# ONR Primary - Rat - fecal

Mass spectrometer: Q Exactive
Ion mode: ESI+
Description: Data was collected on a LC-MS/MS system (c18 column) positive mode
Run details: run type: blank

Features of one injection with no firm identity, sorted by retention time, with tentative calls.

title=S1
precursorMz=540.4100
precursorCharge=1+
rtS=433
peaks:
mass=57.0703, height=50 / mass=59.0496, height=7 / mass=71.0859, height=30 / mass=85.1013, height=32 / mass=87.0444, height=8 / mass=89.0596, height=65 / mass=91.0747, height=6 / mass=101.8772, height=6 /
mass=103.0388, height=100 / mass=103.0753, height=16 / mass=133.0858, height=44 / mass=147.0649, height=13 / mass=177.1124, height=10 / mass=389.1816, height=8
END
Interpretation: [M+NH4]+ of C27H54O9; a weak lead is CCCCCCCCCCCCCOCCOCCOCCOCCOCCOCCOCC(=O)O or something close to it. Class: Carboxylic acids and derivatives.
Candidates for C27H54O9 [M+NH4]+, with the chance of each: CCCCCCCCCCCCCOCCOCCOCCOCCOCCOCCOCC(=O)O 65%; not listed 35%
Assigned peaks: m/z 57.0703 C4H9+; m/z 59.0496 C3H7O+; m/z 71.0859 C5H11+; m/z 85.1013 C6H13+; m/z 87.0444 C4H7O2+; m/z 89.0596 C4H9O2+; m/z 91.0747 C4H11O2+; m/z 103.0388 C4H7O3+; m/z 103.0753 C5H11O2+; m/z 133.0858 C6H13O3+; m/z 147.0649 C6H11O4+; m/z 177.1124 C8H17O4+

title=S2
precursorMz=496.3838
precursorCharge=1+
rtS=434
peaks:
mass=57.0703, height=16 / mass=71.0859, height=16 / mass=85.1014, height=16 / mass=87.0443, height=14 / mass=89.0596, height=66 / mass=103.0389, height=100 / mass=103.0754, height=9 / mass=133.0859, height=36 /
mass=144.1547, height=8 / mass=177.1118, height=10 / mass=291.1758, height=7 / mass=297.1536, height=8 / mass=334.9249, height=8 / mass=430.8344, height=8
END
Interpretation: [M+NH4]+ of C25H50O8; a weak lead is CCCCCCCCCCCCCOCCOCCOCCOCCOCCOCC(=O)O or something close to it.
Candidates for C25H50O8 [M+NH4]+, with the chance of each: CCCCCCCCCCCCCOCCOCCOCCOCCOCCOCC(=O)O 56%; not listed 44%
Assigned peaks: m/z 57.0703 C4H9+; m/z 71.0859 C5H11+; m/z 85.1014 C6H13+; m/z 87.0443 C4H7O2+; m/z 89.0596 C4H9O2+; m/z 103.0389 C4H7O3+; m/z 103.0754 C5H11O2+; m/z 133.0859 C6H13O3+; m/z 177.1118 C8H17O4+; m/z 297.1536 C12H25O8+

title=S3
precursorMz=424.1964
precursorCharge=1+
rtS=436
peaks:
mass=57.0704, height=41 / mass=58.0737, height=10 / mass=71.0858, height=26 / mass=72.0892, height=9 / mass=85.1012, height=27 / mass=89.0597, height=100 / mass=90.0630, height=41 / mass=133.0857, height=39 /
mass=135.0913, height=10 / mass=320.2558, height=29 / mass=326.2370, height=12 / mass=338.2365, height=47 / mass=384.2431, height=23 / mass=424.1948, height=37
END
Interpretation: Formula: undetermined. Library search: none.

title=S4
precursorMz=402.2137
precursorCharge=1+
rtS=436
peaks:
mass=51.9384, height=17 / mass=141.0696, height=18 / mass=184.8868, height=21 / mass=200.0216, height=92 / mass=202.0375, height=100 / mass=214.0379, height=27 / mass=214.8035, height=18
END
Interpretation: Formula: undetermined. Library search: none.

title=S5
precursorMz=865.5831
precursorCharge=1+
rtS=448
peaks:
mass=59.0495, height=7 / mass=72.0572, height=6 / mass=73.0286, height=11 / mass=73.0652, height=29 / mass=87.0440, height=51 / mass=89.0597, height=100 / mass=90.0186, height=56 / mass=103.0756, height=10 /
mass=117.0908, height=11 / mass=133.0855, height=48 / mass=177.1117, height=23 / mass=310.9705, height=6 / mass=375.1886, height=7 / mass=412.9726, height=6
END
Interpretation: Formula: undetermined. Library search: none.

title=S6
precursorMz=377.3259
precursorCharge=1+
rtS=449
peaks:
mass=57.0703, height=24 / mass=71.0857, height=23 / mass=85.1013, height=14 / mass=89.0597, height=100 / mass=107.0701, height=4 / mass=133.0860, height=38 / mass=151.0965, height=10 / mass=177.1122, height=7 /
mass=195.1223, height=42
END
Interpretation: [M+H]+ of C21H44O5; a weak lead is 2-[2-[2-(2-tridecoxyethoxy)ethoxy]ethoxy]ethanol, CCCCCCCCCCCCCOCCOCCOCCOCCO or something close to it. Class: Organooxygen compounds.
Candidates for C21H44O5 [M+H]+, with the chance of each: 2-[2-[2-(2-tridecoxyethoxy)ethoxy]ethoxy]ethanol, CCCCCCCCCCCCCOCCOCCOCCOCCO 44%; not listed 56%
Assigned peaks: m/z 57.0703 C4H9+; m/z 71.0857 C5H11+; m/z 85.1013 C6H13+; m/z 151.0965 C6H15O4+; m/z 195.1223 C8H19O5+

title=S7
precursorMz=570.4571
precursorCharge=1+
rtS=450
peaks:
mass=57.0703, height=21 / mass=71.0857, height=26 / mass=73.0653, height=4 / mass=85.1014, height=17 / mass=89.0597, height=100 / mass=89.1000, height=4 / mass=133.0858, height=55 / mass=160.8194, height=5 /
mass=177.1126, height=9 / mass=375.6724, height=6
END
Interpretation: [M+NH4]+ of C29H60O9; a weak lead is CCCCCCCCCCCCCOCCOCCOCCOCCOCCOCCOCCOCCO or something close to it.
Candidates for C29H60O9 [M+NH4]+, with the chance of each: CCCCCCCCCCCCCOCCOCCOCCOCCOCCOCCOCCOCCO 55%; CC(C)CCCCCCCCCCOCCOCCOCCOCCOCCOCCOCCOCCO 5%; CCCCCCCCCCCC(C)OCCOCCOCCOCCOCCOCCOCCOCCO 4%; not listed 36%
Assigned peaks: m/z 57.0703 C4H9+; m/z 71.0857 C5H11+; m/z 73.0653 C4H9O+; m/z 85.1014 C6H13+; m/z 89.0597 C4H9O2+; m/z 133.0858 C6H13O3+; m/z 177.1126 C8H17O4+

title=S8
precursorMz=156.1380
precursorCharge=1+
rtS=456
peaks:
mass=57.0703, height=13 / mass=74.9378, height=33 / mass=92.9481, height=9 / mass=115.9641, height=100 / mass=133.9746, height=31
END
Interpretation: Tentative composition C9H18NO+. Much of the strong signal is not assigned to this ion.

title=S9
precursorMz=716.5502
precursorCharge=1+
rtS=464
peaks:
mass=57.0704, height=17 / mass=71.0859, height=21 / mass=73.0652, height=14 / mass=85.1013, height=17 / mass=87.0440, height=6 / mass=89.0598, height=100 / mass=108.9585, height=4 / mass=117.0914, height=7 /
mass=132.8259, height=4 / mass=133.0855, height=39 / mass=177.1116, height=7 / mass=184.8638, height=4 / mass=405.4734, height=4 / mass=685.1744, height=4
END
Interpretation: [M+NH4]+ of C36H74O12; a weak lead is CCCCCCCCCCCCCCOCCOCCOCCOCCOCCOCCOCCOCCOCCOCCOCCO or something close to it. Class: Organooxygen compounds.
Candidates for C36H74O12 [M+NH4]+, with the chance of each: CCCCCCCCCCCCCCOCCOCCOCCOCCOCCOCCOCCOCCOCCOCCOCCO 56%; not listed 44%
Assigned peaks: m/z 57.0704 C4H9+; m/z 71.0859 C5H11+; m/z 73.0652 C4H9O+; m/z 85.1013 C6H13+; m/z 87.0440 C4H7O2+; m/z 89.0598 C4H9O2+; m/z 117.0914 C6H13O2+; m/z 133.0855 C6H13O3+; m/z 177.1116 C8H17O4+

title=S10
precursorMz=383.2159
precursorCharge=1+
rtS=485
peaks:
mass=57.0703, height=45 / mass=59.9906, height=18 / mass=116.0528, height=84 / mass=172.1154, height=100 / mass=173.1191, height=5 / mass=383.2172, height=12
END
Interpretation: Tentative formulas, best first: C23H31N2OS+ (score 0.26, explains 89%). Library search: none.

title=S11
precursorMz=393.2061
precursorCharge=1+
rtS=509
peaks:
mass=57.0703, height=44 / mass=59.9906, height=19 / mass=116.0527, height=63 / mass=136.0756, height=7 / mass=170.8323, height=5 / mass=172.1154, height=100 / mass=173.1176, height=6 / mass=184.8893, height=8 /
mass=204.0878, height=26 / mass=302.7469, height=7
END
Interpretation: C18H37N2OS3+; most likely C18H36N2OS3 as [M+H]+. No structure assigned.
Candidates for C18H36N2OS3 [M+H]+, with the chance of each: CCCCN(CCCC)C(=O)SSC(=S)N(CCCC)CCCC (in silico) 16%; CCCCN(CCCC)C(=S)S(=O)C(=S)N(CCCC)CCCC (in silico) 3%; not listed 81%
Assigned peaks: m/z 57.0703 C4H9+; m/z 59.9906 CH2NS+; m/z 116.0527 C5H10NS+; m/z 136.0756 C8H10NO+; m/z 172.1154 C9H18NS+; m/z 204.0878 C9H18NS2+
